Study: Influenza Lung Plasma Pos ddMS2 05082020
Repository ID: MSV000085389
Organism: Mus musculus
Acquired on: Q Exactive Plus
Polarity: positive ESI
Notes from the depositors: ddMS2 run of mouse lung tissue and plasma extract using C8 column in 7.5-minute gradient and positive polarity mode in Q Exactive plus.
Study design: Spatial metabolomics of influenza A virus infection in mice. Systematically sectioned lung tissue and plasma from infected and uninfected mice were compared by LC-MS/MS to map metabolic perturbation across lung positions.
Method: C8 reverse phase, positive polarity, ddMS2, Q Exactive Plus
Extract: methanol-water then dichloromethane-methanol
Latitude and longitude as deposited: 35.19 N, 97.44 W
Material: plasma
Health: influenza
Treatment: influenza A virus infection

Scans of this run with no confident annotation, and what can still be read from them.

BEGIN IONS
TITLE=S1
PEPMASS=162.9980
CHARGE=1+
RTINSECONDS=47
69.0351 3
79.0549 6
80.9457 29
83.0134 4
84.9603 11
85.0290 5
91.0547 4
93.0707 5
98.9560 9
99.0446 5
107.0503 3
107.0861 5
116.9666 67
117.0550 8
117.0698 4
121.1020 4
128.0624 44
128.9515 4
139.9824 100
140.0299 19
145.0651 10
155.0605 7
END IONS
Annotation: Reads as inorganic or metal-containing ion. A better scan would help confirm this.

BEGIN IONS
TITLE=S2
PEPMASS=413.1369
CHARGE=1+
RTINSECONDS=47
58.0658 2
90.0377 11 C3H8NS+
121.0653 1
137.0833 2
163.0865 3
180.0484 2
237.1056 100 C12H17N2OS+ loss of C6H8O6
413.1379 48 precursor
END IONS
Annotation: C18H25N2O7S+; most likely C18H24N2O7S as [M+H]+. No structure assigned. Class: Organooxygen compounds.
Possible structures for C18H24N2O7S [M+H]+ (probability): 28% Cc1cc(OC2OC(C(=O)O)C(O)C(O)C2O)cc(C)c1NC1=NCCCS1; 26% Cc1ccc(OC2OC(C(=O)O)C(O)C(O)C2O)c(C)c1NC1=NCCCS1; 46% something else

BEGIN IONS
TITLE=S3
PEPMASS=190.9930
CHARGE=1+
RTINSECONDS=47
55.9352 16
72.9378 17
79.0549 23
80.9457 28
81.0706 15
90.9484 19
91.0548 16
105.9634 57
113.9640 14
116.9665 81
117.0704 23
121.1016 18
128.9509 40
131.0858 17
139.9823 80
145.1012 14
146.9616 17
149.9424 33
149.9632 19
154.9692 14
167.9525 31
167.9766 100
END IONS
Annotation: Reads as inorganic or metal-containing ion.

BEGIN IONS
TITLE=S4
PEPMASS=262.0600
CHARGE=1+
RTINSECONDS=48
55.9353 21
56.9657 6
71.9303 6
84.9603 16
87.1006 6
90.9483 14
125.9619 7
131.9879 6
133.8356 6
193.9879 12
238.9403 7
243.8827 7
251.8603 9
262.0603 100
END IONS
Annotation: The ion is C12H14ClNNaO2+. This ion alone may not settle the call.

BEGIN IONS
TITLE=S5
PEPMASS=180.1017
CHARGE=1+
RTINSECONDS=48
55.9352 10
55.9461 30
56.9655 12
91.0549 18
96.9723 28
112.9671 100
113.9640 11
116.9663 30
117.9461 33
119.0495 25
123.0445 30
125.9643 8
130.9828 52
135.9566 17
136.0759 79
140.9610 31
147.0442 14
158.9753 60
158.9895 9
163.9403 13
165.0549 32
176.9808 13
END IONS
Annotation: The ion is C10H14NO2+. Much of the strong signal is not assigned to this ion.

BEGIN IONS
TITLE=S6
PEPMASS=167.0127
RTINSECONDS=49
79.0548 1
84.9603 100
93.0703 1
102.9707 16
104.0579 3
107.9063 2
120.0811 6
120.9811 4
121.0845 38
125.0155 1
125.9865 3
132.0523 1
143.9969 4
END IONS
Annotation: Reads as inorganic or metal-containing ion. A better scan would help confirm this.

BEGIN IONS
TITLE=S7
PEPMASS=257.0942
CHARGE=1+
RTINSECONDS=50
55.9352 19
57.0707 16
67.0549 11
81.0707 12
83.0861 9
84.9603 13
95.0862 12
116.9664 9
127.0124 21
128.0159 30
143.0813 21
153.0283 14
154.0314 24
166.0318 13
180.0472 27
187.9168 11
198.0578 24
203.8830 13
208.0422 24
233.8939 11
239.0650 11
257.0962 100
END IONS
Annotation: Likely iron adduct ion: FeC10H21N2O2+. A better scan would help confirm this.

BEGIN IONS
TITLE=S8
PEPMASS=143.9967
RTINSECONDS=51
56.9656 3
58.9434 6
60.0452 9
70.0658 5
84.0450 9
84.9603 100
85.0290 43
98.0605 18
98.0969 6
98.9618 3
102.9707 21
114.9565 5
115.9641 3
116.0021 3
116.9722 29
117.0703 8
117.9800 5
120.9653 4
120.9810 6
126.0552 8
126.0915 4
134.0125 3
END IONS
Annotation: Reads as inorganic or metal-containing ion. A better scan would help confirm this.

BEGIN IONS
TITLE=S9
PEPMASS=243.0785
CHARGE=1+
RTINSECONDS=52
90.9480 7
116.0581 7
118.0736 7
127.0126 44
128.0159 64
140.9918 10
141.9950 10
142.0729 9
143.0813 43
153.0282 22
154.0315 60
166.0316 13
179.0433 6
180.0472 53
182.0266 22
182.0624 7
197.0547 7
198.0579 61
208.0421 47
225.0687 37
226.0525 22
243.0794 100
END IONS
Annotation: Likely iron adduct ion: FeC9H19N2O2+.

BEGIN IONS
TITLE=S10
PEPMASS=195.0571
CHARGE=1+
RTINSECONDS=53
55.0551 2
79.0548 3
81.0340 3
83.0498 3
89.0602 6
91.0548 3
93.0706 2
115.0546 16 C9H7+ loss of C2H5ClO
116.0623 17 C9H8+•
117.0702 16 C9H9+ loss of C2H3ClO
125.0155 93 C7H6Cl+ loss of C4H6O
128.9510 4
136.0477 5
138.0663 6
138.9947 21 C7H4ClO+ loss of C4H8
139.0309 3
141.0699 5 C11H9+ loss of H3ClO
142.0779 19 C11H10+•
151.0310 100 C9H8Cl+ loss of C2H4O
176.9719 5
177.0468 21 C11H10Cl+ loss of H2O
195.0575 54 precursor
END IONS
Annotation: Best ion formula, uncertain: C11H12ClO+. Possibly formed in the source.

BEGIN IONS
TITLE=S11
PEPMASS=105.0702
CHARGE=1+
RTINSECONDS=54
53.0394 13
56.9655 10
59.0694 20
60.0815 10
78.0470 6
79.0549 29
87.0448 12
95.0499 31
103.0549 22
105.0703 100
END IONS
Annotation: The ion is C8H9+.

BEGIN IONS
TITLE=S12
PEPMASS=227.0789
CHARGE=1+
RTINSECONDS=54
55.0551 8 C4H7+ loss of C7H5N2NaO2
57.0708 9 C4H9+ loss of C7H3N2NaO2
67.0551 9 C5H7+ loss of C6H5N2NaO2
69.0706 15 C5H9+ loss of C6H3N2NaO2
81.0704 11 C6H9+ loss of C5H3N2NaO2
83.0862 9
93.0704 6 C7H9+ loss of C4H3N2NaO2
95.0861 9 C7H11+ loss of C4HN2NaO2
96.0060 17 C2H3NNaO2+ loss of C9H9N
97.0653 4 C6H9O+ loss of C5H3N2NaO
97.1018 5
107.0859 6 C8H11+ loss of C3HN2NaO2
109.1015 5
113.9641 8
121.1014 5
127.0127 9
128.0157 7
182.0583 14 C10H9NNaO+ loss of CH3NO
185.9278 5
203.9387 8
210.0535 26 C11H9NNaO2+ loss of NH3
227.0792 100 precursor
END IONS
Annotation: [M+Na]+ of C11H12N2O2, probably Tryptophan, NC(Cc1c[nH]c2ccccc12)C(=O)O.
Possible structures for C11H12N2O2 [M+Na]+ (probability): 76% Tryptophan, NC(Cc1c[nH]c2ccccc12)C(=O)O; 24% something else

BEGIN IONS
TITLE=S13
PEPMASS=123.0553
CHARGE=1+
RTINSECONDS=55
53.0395 2 C4H5+ loss of C2H2N2O
67.0550 3 C5H7+ loss of CN2O
77.0392 1
78.0345 1
79.0550 1
80.0502 19 C5H6N+ loss of HNCO
81.0705 2
95.0497 23
95.0862 1
96.0449 6 C5H6NO+ loss of HCN
100.0248 1
105.0452 1
106.0294 1 C6H4NO+ loss of NH3
123.0556 100 precursor
END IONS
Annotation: The ion is C6H7N2O+. Class: Pyridines and derivatives.

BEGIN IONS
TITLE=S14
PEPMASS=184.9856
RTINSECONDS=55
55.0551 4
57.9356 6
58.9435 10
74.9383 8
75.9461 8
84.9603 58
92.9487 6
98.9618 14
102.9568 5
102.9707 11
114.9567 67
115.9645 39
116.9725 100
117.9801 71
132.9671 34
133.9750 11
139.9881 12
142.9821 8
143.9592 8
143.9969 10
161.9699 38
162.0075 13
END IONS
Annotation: Reads as inorganic or metal-containing ion.

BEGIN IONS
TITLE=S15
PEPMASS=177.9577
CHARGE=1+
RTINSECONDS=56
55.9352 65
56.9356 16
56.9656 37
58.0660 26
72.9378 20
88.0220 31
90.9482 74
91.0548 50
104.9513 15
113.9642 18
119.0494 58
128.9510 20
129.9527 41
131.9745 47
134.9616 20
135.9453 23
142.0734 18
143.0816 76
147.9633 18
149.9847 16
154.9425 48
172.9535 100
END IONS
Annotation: Reads as inorganic or metal-containing ion.
